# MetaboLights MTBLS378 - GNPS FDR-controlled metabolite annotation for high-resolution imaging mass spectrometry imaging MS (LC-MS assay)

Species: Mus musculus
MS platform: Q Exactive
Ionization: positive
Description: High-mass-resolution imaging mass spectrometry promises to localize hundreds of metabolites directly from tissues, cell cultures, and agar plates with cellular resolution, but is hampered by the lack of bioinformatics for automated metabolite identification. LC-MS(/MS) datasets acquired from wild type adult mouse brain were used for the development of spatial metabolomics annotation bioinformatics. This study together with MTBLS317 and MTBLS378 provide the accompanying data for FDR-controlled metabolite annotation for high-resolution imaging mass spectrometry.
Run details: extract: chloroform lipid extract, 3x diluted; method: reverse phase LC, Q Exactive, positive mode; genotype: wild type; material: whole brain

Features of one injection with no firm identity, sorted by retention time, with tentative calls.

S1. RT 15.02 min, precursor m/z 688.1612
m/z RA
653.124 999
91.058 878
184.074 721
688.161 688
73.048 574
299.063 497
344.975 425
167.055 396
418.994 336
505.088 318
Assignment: Reads as siloxane background ion. This scan alone may not settle the call. Estimated probability 0.93.

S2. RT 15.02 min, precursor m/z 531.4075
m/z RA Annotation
513.398 999 C30H57O4S+ loss of H2O
143.016 438 C6H7O2S+
55.019 250 C3H3O+
89.006 247 C3H5OS+
115.021 165 C5H7OS+
531.410 150 precursor
71.010 132
71.006 85
347.226 77 C18H35O4S+
329.214 74
Assignment: Tentatively CCCCCCCCCCCCOC(=O)CCSCCC(=O)OCCCCCCC(O)CCCCC or a related isomer (C30H58O5S, [M+H]+). Class: Carboxylic acids and derivatives. Estimated probability 0.59.
Chance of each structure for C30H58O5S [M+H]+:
- O=C(O)CCSCCC(=O)OCCCCCCCCCCCCCCCCCCCCCCCCO (in silico) 0.09
- CCCCCCCCCCCCOC(=O)CCSCCC(=O)OCCCCCCC(O)CCCCC 0.04
- CCCCCCCCCCCCOC(=O)CCSCCC(=O)OCC(O)CCCCCCCCCC (in silico) 0.03
- other 0.84

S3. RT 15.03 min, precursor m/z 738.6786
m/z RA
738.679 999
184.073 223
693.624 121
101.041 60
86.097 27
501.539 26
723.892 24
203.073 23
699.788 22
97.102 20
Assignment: Losses from the precursor: C2H7N to 693.624. Small ions: 97.102 C7H13+, 86.097 C5H12N+. Formula: undetermined. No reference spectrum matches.

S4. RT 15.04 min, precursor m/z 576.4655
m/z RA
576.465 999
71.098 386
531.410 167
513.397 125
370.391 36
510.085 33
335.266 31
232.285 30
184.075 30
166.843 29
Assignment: Losses from the precursor: C2H7N to 531.410. Formula: undetermined. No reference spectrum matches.

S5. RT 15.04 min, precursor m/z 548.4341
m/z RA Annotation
513.399 999 C30H57O4S+ loss of H2O + NH3
531.407 714
143.016 679 C6H7O2S+
55.019 380 C3H3O+
89.006 287 C3H5OS+
107.050 272 C7H7O+
115.022 238 C5H7OS+
475.413 133
149.060 126 C9H9O2+
513.658 73
Assignment: Ion formula probably C30H62NO5S+. Estimated probability 0.51.

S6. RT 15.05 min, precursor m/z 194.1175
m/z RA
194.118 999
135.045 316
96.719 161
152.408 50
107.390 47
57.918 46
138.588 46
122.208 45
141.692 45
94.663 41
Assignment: The ion is C11H16NO2+. This scan alone may not settle the call.

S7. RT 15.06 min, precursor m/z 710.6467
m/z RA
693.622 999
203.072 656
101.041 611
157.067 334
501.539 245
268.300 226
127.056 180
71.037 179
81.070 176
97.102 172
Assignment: Losses from the precursor: NH3 to 693.622. Small ions: 97.102 C7H13+, 81.070 C6H9+. Formula: undetermined. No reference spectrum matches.

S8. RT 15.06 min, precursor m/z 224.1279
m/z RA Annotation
224.128 999 precursor
165.055 245 C9H9O3+ loss of C3H9N
73.029 110 C3H5O2+
93.070 106 C7H9+
121.065 76 C8H9O+
111.977 60
206.014 57
65.999 49
Assignment: Ion formula probably C12H18NO3+. Estimated probability 0.77.
